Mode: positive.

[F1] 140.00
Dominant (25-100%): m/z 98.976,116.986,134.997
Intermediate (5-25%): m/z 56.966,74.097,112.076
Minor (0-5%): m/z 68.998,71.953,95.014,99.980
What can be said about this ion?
Reads as inorganic or metal-containing ion. RT = 13.2 min

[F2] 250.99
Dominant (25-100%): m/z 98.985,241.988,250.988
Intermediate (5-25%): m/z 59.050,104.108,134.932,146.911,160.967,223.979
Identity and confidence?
Reads as inorganic or metal-containing ion. RT = 13.2 min

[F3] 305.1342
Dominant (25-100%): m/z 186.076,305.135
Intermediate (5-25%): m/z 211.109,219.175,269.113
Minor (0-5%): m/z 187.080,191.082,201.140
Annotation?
No confident formula. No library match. RT = 13.2 min

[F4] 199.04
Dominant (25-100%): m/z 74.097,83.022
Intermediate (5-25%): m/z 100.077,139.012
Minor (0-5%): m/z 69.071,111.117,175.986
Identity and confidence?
No confident formula. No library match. RT = 13.3 min

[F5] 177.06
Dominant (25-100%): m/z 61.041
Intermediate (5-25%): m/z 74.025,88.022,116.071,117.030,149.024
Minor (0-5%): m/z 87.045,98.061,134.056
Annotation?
No confident formula. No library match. RT = 13.3 min

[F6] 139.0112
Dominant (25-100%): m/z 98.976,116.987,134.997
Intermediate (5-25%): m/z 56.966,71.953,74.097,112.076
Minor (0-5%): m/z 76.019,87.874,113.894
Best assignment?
Reads as inorganic or metal-containing ion. RT = 13.3 min

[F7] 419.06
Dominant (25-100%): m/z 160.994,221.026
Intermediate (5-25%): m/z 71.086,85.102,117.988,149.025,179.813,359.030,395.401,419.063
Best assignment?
Fragments with one fitting formula: 85.102 C6H13+, 71.086 C5H11+. No confident formula. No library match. RT = 13.4 min

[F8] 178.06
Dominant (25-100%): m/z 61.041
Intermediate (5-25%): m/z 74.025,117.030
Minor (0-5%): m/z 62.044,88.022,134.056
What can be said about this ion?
Fragments with one fitting formula: 74.025 C2H4NO2+. No confident formula. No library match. RT = 13.4 min

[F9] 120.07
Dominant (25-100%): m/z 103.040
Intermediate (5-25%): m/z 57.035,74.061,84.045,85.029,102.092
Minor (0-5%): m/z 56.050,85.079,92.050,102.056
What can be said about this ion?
No confident formula. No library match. RT = 13.4 min

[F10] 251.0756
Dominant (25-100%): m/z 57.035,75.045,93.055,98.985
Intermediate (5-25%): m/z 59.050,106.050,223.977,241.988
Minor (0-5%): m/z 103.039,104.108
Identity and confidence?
Fragments with one fitting formula: 106.050 C3H8NO3+, 93.055 C3H9O3+, 75.045 C3H7O2+, 59.050 C3H7O+, 57.035 C3H5O+. No confident formula. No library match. RT = 13.5 min

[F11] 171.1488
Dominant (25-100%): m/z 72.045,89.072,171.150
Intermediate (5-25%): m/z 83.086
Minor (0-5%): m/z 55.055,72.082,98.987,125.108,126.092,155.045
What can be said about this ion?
Fragments with one fitting formula: 89.072 C3H9N2O+, 83.086 C6H11+, 72.045 C3H6NO+. No confident formula. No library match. RT = 13.5 min

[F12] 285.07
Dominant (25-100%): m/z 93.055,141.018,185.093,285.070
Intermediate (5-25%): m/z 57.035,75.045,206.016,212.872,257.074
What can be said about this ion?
Fragments with one fitting formula: 93.055 C3H9O3+, 75.045 C3H7O2+, 57.035 C3H5O+. No confident formula. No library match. RT = 13.6 min

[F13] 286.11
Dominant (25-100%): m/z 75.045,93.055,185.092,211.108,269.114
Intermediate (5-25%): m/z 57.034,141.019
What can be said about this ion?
Fragments with one fitting formula: 93.055 C3H9O3+, 75.045 C3H7O2+, 57.034 C3H5O+. No confident formula. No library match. RT = 13.6 min

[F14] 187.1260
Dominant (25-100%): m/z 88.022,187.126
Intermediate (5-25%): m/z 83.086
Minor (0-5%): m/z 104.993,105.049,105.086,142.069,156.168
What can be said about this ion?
Fragments with one fitting formula: 83.086 C6H11+. No confident formula. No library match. RT = 13.6 min

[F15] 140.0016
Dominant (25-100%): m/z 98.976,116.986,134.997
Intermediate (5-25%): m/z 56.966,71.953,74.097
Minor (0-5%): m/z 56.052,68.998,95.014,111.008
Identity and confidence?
Reads as inorganic or metal-containing ion. RT = 13.7 min

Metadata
Organism: Geodermatophilaceae_bacterium
Acquired on: Q Exactive
Preparation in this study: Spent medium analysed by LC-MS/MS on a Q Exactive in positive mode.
This injection: method: Q Exactive, positive mode, LC-MS/MS; treatment: bacterial isolate incubation in plant exudates; strain: URHB0062; material: spent medium
Title: Avena isolates exudates uptake
MassIVE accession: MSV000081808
